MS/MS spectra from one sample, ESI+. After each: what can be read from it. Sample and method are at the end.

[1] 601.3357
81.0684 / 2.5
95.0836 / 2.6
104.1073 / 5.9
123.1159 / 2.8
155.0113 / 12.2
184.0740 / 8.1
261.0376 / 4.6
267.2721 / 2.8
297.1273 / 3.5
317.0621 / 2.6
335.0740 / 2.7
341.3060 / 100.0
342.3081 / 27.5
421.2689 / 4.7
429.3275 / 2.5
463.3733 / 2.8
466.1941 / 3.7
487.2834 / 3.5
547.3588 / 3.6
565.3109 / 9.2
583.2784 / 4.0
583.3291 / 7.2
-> A weak lead: LPI 18:0, C27H53O12P, [M+H]+. This scan alone may not settle the call. (p = 0.69). RT 8.8 min.
Assigned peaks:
341.3060 C21H41O3+
261.0376 C6H14O9P+
155.0113 C3H8O5P+

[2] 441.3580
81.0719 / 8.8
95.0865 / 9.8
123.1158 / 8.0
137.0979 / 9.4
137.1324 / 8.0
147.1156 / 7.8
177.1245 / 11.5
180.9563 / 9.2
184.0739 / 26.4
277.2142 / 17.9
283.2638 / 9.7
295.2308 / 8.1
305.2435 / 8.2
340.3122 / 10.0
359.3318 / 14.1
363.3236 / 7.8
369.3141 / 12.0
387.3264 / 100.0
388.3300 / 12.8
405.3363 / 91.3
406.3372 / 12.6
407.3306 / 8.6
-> C26H49O5+; most likely C26H48O5 as [M+H]+. No structure assigned. (p = 0.79). RT 8.8 min.
Chance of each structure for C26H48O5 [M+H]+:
CCCCCCCCCCCCCCCC(O)CC(O)CC(O)CC1CC=CC(=O)O1, p=0.22
3-(11-cyclohexylpentadecyl)-3-hydroxypentanedioic acid, CCCCC(CCCCCCCCCCC(O)(CC(=O)O)CC(=O)O)C1CCCCC1, p=0.09
Passifloricin A, CCCCCCCCCCCCCCC(O)CCC(O)CC(O)CC1CC=CC(=O)O1, p=0.09
something else, p=0.60
Assigned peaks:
405.3363 C26H45O3+ loss of 2 H2O
387.3264 C26H43O2+ loss of 3 H2O
369.3141 C26H41O+ loss of H8O4
359.3318 C25H43O+ loss of CH6O4
340.3122 C25H40+•
283.2638 C18H35O2+ loss of C8H14O3
184.0739 C9H12O4+•
137.1324 C10H17+
95.0865 C7H11+

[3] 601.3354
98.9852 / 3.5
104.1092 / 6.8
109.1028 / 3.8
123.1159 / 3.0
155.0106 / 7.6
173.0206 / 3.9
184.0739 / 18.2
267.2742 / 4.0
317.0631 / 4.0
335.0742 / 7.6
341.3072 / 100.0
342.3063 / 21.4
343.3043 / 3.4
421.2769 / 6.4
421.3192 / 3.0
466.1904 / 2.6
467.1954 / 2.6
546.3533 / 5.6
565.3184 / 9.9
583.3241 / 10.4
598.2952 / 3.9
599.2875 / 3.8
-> Best ion formula, uncertain: C27H54O12P+. This scan alone may not settle the call. RT 8.8 min.

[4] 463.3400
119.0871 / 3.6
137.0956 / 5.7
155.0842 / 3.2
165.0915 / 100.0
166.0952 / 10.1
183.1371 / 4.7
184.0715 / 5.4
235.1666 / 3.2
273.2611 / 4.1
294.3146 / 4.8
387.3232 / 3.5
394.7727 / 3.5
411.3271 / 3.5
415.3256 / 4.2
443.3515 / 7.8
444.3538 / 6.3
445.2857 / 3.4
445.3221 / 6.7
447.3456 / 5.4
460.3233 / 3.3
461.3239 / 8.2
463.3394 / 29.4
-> Best ion formula, uncertain: C28H47O5+. This scan alone may not settle the call. (p = 0.80). RT 8.8 min.
Assigned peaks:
463.3394 precursor
165.0915 C10H13O2+
137.0956 C9H13O+

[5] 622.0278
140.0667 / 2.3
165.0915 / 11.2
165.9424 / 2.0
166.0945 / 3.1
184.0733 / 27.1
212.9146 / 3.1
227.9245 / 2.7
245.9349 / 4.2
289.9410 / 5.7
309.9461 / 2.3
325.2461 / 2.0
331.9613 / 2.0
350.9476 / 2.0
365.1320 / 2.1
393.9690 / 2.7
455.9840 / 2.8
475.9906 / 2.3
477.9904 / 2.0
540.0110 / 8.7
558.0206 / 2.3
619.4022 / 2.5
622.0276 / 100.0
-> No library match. No formula scored well. Low-mass fragments fit 165.0915 C10H13O2+. RT 8.8 min.

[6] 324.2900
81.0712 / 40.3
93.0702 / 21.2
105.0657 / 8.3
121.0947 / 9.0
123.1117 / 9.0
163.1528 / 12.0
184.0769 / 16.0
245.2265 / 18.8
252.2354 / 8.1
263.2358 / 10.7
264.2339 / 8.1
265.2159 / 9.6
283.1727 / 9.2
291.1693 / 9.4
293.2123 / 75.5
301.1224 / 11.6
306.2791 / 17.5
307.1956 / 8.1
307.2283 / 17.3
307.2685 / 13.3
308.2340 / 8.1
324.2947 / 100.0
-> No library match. No formula scored well. Mass differences fit H2O to 306.2791, C3H9N to 265.2159. Low-mass fragments fit 105.0657 C3H9N2O2+, 93.0702 C7H9+. RT 8.8 min.

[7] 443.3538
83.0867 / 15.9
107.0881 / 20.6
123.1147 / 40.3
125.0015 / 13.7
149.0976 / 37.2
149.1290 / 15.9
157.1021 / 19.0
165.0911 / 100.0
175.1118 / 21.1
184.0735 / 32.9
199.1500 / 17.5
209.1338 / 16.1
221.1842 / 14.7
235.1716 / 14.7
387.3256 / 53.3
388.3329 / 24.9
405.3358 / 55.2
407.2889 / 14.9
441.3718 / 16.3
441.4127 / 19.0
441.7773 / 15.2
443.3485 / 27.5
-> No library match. Candidate ion formulas, none certain: C29H47O3+, score 0.17. Low-mass fragments fit 149.1290 C6H17N2O2+. RT 8.9 min.

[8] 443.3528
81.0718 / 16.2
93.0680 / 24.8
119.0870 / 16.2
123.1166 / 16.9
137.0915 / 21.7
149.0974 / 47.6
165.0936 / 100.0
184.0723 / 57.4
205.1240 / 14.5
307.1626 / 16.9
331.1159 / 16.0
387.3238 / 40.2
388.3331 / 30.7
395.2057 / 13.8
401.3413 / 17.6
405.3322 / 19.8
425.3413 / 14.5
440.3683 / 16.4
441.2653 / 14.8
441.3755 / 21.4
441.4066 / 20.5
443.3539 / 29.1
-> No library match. No formula scored well. Mass differences fit H2O to 425.3413, C2H2O to 401.3413. Low-mass fragments fit 123.1166 C9H15+. RT 8.9 min.

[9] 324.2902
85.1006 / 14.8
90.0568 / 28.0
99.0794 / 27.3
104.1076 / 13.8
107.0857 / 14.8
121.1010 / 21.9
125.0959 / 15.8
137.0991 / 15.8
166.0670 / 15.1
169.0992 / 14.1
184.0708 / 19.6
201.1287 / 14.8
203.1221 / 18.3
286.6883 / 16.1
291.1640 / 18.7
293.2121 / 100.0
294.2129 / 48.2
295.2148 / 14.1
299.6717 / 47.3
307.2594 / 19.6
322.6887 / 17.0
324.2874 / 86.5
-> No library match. No formula scored well. Low-mass fragments fit 121.1010 C9H13+, 107.0857 C8H11+, 104.1076 C5H14NO+, 85.1006 C6H13+. RT 8.9 min.

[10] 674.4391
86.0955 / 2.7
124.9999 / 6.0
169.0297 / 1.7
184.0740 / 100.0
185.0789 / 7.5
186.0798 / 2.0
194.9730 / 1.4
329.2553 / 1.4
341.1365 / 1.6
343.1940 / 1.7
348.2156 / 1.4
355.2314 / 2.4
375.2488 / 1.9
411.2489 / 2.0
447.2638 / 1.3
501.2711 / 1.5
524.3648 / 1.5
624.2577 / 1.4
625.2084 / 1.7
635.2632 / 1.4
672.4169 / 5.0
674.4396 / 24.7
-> Best ion formula, uncertain: C35H65NO9P+. (p = 0.84). RT 8.9 min.
Assigned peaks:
674.4396 precursor
184.0740 C5H15NO4P+
124.9999 C2H6O4P+

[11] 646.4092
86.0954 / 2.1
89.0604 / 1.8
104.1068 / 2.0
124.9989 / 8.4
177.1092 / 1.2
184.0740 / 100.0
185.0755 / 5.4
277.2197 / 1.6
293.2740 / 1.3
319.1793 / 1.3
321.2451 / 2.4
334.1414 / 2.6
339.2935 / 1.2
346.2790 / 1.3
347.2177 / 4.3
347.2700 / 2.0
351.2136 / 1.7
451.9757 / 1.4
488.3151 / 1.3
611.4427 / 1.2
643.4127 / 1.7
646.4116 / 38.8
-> Best ion formula, uncertain: C33H61NO9P+. RT 8.9 min.
Assigned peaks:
646.4116 precursor
184.0740 C5H15NO4P+

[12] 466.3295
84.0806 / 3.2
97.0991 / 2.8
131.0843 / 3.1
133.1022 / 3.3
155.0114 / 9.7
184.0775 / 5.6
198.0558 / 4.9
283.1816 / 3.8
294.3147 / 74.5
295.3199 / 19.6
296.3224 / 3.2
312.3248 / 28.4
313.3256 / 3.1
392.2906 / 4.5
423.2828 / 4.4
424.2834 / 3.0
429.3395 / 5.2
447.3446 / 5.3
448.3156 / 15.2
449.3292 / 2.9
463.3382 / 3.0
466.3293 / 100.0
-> A weak lead: LPE O-18:1, C23H48NO6P, [M+H]+. This scan alone may not settle the call. (p = 0.67). RT 8.9 min.
Assigned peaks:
466.3293 precursor
294.3147 C20H40N+ loss of C3H9O6P
155.0114 C3H8O5P+
133.1022 C10H13+
84.0806 C5H10N+

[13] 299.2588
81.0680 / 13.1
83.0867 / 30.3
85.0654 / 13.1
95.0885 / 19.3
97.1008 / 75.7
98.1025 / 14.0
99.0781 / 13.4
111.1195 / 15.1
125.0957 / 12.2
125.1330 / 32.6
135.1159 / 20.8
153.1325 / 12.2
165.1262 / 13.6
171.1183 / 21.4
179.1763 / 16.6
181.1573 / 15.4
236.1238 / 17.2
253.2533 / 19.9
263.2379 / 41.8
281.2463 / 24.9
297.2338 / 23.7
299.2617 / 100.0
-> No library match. No formula scored well. Mass differences fit 2 H2O to 263.2379, CH2O2 to 253.2533. Low-mass fragments fit 125.1330 C9H17+, 97.1008 C7H13+, 85.0654 C5H9O+. RT 8.9 min.

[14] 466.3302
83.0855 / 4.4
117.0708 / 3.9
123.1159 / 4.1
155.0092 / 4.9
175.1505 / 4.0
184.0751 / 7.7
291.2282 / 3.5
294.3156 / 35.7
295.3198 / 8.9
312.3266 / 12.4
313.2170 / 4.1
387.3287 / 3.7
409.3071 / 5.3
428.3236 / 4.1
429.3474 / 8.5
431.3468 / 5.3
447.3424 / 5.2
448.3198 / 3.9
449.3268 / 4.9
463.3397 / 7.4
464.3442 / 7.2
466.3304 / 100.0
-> A weak lead: LPE O-18:1, C23H48NO6P, [M+H]+. RT 9.0 min.

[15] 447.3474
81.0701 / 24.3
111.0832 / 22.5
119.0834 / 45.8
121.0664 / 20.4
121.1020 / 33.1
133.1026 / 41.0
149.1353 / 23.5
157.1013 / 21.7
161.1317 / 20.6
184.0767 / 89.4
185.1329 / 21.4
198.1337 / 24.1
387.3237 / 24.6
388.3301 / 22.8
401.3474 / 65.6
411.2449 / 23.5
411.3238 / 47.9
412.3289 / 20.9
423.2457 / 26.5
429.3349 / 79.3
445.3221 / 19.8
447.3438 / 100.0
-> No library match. No formula scored well. Low-mass fragments fit 157.1013 C12H13+, 121.1020 C9H13+, 81.0701 C6H9+. RT 9.0 min.

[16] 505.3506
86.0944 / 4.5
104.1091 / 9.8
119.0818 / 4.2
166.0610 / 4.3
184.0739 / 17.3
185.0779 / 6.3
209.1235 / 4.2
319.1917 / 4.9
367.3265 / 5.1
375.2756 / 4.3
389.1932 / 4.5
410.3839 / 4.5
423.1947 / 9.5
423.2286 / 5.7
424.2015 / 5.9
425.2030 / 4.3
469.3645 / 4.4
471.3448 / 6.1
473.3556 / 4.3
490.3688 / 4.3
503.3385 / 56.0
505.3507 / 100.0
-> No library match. No formula scored well. Low-mass fragments fit 119.0818 C4H11N2O2+. RT 9.0 min.

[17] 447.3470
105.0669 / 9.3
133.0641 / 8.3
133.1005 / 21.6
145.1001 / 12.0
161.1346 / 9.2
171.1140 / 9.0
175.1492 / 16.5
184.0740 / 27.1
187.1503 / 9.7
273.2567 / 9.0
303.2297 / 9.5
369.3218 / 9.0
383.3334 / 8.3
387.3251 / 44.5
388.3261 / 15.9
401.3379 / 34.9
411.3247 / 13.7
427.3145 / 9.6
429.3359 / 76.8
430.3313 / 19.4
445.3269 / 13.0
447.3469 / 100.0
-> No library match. No formula scored well. Mass differences fit H2O to 429.3359, 2 H2O to 411.3247, C2H4O2 to 387.3251. RT 9.0 min.

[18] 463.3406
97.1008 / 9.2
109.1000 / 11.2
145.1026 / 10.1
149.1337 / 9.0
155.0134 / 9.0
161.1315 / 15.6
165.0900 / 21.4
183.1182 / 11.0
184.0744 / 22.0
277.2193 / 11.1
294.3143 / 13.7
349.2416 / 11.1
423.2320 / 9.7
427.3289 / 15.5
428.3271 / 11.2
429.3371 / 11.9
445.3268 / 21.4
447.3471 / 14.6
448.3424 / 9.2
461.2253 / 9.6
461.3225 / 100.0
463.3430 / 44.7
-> Best ion formula, uncertain: C28H47O5+. This scan alone may not settle the call. RT 9.0 min.

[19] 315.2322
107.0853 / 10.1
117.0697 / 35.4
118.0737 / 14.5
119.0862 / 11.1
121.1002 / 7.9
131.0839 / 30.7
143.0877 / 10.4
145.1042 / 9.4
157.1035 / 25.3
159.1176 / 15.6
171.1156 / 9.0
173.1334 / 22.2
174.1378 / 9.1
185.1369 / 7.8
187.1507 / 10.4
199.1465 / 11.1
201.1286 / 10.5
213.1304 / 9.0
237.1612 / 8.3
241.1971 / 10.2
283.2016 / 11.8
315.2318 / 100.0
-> Ion formula C21H31O2+; adduct and structure open. RT 9.0 min.

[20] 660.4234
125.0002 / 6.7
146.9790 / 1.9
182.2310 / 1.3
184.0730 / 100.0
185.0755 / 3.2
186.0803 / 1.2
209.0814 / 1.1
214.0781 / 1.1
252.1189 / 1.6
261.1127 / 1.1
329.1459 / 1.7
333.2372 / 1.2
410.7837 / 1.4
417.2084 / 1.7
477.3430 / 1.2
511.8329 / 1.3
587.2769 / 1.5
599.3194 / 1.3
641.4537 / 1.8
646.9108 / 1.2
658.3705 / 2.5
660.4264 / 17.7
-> Best ion formula, uncertain: C34H63NO9P+. This scan alone may not settle the call. (p = 0.72). RT 9.0 min.
Assigned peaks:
660.4264 precursor
184.0730 C5H15NO4P+
125.0002 C2H6O4P+

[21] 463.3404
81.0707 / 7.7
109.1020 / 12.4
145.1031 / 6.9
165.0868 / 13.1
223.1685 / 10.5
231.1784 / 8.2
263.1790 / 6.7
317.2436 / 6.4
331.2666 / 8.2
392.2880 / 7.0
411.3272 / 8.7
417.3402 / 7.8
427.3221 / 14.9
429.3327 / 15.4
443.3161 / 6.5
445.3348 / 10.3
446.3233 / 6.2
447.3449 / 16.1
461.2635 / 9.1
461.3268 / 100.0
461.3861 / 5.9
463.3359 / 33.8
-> Ion formula C28H47O5+; adduct and structure open. This scan alone may not settle the call. RT 9.0 min.

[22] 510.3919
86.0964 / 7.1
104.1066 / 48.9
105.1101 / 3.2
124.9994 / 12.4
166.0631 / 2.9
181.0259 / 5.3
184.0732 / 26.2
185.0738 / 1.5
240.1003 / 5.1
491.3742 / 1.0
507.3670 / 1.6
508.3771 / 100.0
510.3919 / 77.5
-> Ion formula C26H57NO6P+; adduct and structure open. RT 9.0 min.

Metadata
Species: Homo sapiens
Mass spectrometer: maXis 4G
Preparation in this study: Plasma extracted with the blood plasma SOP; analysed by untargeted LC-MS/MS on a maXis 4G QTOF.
Material: blood plasma
Clinical group: healthy
Dataset: Nobel twin study blood plasma
Accession: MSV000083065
